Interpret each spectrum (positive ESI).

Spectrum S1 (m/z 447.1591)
# ++++, over 50%
226.069 [C8H13NNaO5+] / 244.079 [C8H15NNaO6+]
# ++, 4 to 15%
126.055 [C6H8NO2+] / 227.072 / 152.057 / 204.087 [C8H14NO5+] / 245.082 / 138.055 [C7H8NO2+] / 186.076 [C8H12NO4+]
# +, up to 4%
84.044 / 106.050 / 112.051
ID: Best ion formula, uncertain: C16H28N2NaO11+. This ion alone may not settle the call. Retention time: 0.3 min.

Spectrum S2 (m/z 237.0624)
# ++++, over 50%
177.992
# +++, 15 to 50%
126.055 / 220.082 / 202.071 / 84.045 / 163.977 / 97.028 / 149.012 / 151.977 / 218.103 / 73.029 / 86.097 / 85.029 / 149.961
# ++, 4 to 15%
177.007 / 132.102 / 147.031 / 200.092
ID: Small ions: 86.097 C5H12N+, 85.029 C4H5O2+, 84.045 C4H6NO+, 73.029 C3H5O2+. Possible markers: 86.097 (leucine or isoleucine immonium), 84.045 (glutamate or glutamine fragment). Retention time: 0.4 min.

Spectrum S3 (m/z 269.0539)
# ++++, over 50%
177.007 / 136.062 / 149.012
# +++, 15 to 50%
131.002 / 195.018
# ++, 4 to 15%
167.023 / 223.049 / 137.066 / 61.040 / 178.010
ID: Tentative formulas, best first: C12H10N2NaO4+, score 0.08. Retention time: 0.4 min.

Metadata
Organism: Homo sapiens
Instrument: Q Exactive
Study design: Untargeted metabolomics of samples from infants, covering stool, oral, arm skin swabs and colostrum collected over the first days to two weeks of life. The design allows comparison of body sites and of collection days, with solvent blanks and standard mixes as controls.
Run details: method: C18 reverse phase, positive ESI, Q Exactive; time: day 5; material: feces; extract: ethanol-water (9:1)
Tags: SEED, untargeted metabolomics, fecal
Repository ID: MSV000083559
